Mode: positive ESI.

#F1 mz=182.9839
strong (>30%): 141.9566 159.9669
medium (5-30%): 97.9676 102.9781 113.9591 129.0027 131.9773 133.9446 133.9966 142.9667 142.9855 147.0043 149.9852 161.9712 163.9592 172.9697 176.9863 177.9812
Reads as inorganic or metal-containing ion. Estimated probability 0.80. Eluted at 52 s.

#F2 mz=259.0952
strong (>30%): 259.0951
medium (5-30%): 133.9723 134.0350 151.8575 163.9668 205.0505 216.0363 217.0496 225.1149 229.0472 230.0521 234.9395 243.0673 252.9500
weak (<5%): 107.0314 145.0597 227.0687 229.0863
Ion formula C15H15O4+; adduct and structure open. A better scan would help confirm this. Eluted at 53 s.

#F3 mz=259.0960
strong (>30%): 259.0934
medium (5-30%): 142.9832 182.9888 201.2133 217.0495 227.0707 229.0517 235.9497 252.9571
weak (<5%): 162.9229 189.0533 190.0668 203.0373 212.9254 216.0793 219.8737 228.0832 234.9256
Losses from the precursor: CH4O to 227.0707, C3H6 to 217.0495. Eluted at 54 s.

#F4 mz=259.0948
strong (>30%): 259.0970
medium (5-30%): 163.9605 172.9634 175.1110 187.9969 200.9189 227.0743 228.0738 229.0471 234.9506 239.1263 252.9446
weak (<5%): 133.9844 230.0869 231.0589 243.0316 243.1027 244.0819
Ion formula C15H15O4+; adduct and structure open. A better scan would help confirm this. Eluted at 55 s.

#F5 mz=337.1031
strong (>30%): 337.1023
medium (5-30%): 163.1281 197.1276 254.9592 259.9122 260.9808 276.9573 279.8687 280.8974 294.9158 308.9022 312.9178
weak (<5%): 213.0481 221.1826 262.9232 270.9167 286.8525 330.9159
Ion formula probably C18H18NaO5+. A better scan would help confirm this. Eluted at 57 s.

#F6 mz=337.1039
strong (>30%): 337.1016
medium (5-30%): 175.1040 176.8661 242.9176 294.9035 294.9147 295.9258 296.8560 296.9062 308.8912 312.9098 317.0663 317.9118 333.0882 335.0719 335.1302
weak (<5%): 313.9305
Ion formula probably C18H18NaO5+. A better scan would help confirm this. Eluted at 58 s.

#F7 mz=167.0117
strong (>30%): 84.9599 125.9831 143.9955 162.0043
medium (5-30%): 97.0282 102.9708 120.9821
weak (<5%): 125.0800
Reads as inorganic or metal-containing ion. Estimated probability 0.80. Eluted at 64 s.

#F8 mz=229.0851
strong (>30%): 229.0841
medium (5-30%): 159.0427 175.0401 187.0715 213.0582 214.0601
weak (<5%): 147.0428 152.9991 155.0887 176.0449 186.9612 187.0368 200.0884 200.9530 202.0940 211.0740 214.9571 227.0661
Ion formula C14H13O3+; adduct and structure open. A better scan would help confirm this. Eluted at 78 s.

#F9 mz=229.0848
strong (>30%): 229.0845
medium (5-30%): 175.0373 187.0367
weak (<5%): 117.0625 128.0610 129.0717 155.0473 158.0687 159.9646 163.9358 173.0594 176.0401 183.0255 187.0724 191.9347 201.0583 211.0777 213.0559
Ion formula probably C14H13O3+. Eluted at 82 s.

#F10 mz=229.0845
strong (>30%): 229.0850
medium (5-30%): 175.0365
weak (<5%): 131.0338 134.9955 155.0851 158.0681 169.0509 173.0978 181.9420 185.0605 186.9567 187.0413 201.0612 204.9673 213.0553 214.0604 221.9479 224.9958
Ion formula probably C14H13O3+. Eluted at 83 s.

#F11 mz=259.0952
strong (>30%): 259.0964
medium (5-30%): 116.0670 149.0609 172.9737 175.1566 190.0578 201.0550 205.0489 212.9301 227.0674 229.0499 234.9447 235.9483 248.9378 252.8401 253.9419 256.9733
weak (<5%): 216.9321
Ion formula C15H15O4+; adduct and structure open. A better scan would help confirm this. Eluted at 86 s.

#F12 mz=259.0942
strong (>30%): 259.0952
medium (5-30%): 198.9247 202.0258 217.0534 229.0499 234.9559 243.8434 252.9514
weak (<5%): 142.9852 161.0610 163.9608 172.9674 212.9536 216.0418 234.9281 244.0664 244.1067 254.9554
Ion formula C15H15O4+; adduct and structure open. A better scan would help confirm this. Eluted at 87 s.

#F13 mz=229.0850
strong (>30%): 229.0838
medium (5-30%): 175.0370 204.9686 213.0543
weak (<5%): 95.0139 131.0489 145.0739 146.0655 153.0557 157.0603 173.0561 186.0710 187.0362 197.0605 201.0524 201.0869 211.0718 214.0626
Ion formula C14H13O3+; adduct and structure open. Eluted at 88 s.

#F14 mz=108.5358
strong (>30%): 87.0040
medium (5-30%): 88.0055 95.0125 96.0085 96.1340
Not annotated. Eluted at 110 s.

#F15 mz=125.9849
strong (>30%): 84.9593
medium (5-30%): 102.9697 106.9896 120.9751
Probably not a sample metabolite as such: calcium adduct ion, CaC3H4NO2+. Estimated probability 0.89. Eluted at 117 s.

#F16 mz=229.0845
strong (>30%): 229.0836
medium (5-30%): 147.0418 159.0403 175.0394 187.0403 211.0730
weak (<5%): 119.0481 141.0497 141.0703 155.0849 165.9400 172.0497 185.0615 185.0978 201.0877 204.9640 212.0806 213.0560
Ion formula probably C14H13O3+. Eluted at 118 s.

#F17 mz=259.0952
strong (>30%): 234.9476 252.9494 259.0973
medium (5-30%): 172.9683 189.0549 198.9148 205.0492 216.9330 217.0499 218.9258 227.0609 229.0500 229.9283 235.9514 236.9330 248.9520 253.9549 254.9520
Ion formula C15H15O4+; adduct and structure open. A better scan would help confirm this. Eluted at 123 s.

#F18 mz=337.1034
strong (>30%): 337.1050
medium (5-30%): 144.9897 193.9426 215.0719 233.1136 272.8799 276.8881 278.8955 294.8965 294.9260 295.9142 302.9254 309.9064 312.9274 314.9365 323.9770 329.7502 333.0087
Ion formula probably C18H18NaO5+. This ion alone may not settle the call. Eluted at 125 s.

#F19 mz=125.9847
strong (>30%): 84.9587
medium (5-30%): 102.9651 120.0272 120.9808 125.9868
Probably not a sample metabolite as such: calcium adduct ion, CaC3H4NO2+. Estimated probability 0.89. Eluted at 126 s.

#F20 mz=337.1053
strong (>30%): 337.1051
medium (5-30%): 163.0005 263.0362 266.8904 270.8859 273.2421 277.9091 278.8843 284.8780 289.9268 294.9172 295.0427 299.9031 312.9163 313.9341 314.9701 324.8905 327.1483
Ion formula probably C18H18NaO5+. This ion alone may not settle the call. Eluted at 130 s.

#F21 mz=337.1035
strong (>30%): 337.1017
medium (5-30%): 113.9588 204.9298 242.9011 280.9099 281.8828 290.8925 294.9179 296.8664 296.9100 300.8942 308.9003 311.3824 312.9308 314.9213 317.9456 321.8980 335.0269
Ion formula probably C18H18NaO5+. This ion alone may not settle the call. Eluted at 131 s.

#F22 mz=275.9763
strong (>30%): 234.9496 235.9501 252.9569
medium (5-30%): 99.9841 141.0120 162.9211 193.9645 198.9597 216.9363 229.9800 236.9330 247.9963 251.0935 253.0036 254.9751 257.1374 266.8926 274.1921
Reads as inorganic or metal-containing ion. A better scan would help confirm this. Estimated probability 0.57. Eluted at 135 s.

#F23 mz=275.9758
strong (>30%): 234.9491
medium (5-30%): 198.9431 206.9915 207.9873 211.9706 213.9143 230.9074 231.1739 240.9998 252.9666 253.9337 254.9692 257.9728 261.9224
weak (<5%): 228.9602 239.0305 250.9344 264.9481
Reads as inorganic or metal-containing ion. A better scan would help confirm this. Estimated probability 0.61. Eluted at 136 s.

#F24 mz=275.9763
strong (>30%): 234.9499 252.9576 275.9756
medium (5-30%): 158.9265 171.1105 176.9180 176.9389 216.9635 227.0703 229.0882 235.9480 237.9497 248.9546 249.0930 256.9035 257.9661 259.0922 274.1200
Reads as inorganic or metal-containing ion. A better scan would help confirm this. Estimated probability 0.56. Eluted at 139 s.

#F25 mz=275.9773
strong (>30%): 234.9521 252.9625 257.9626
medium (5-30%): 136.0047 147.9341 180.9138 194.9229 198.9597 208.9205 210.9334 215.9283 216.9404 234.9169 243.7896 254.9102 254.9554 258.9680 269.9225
Reads as inorganic or metal-containing ion. A better scan would help confirm this. Estimated probability 0.73. Eluted at 140 s.

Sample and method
Acquired on: maXis 4G
Run type: blank
Dataset: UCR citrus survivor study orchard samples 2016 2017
